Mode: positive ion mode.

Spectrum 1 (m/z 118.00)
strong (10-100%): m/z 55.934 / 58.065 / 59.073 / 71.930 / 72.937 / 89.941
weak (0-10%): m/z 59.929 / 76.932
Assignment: Reads as inorganic or metal-containing ion. Estimated probability 0.80. Elutes at 9.6 min.

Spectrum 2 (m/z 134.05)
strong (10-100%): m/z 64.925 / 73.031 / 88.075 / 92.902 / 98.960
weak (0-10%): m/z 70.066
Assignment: Reads as inorganic or metal-containing ion. This scan alone may not settle the call. Estimated probability 0.78. Elutes at 9.6 min.

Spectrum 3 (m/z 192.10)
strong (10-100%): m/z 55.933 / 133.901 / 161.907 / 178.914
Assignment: Reads as inorganic or metal-containing ion. This scan alone may not settle the call. Estimated probability 0.78. Elutes at 9.6 min.

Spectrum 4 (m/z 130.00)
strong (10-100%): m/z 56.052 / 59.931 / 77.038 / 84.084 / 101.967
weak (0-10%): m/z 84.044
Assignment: Reads as inorganic or metal-containing ion. This scan alone may not settle the call. Estimated probability 0.78. Elutes at 9.6 min.

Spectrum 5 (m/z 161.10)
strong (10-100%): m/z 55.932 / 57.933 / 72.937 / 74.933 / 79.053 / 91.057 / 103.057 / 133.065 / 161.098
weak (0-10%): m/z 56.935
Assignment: Reads as inorganic or metal-containing ion. This scan alone may not settle the call. Estimated probability 0.78. Elutes at 9.6 min.

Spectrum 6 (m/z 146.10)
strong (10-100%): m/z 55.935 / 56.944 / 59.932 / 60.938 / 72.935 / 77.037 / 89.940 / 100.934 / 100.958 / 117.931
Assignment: Reads as inorganic or metal-containing ion. Estimated probability 0.80. Elutes at 9.6 min.

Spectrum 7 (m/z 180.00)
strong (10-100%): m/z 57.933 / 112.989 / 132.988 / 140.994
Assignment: Reads as inorganic or metal-containing ion. This scan alone may not settle the call. Estimated probability 0.78. Elutes at 9.6 min.

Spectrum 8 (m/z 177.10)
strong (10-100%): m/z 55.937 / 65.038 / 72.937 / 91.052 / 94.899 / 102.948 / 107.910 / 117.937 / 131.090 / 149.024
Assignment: Reads as inorganic or metal-containing ion. This scan alone may not settle the call. Estimated probability 0.78. Elutes at 9.6 min.

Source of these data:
Source: Mus musculus
Instrument: ABI Sciex 5600 TripleTOF
Preparation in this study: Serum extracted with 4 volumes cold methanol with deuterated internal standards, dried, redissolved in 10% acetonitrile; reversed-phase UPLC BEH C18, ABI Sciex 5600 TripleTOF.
Treatment: none (chow diet)
Genotype: Ahr heterozygous (Ahr+/-)
Material: serum
Run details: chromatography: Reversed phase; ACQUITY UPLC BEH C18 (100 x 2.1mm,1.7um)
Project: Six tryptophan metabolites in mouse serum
